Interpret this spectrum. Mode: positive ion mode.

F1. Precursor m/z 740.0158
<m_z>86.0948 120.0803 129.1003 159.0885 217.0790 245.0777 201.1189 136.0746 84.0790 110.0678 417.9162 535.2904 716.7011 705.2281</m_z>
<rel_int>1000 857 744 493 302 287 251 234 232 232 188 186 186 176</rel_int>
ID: Fragments with one fitting formula: 120.0803 C8H10N+, 86.0948 C5H12N+, 84.0790 C5H10N+. Commonly read as 120.0803 (phenylalanine immonium), 86.0948 (leucine or isoleucine immonium), 84.0790 (lysine or pipecolate immonium), though other structures fit. Observed at 3.6 min.

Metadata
Organism: Homo sapiens
Instrument: maXis
Data set: DrugMetabolism
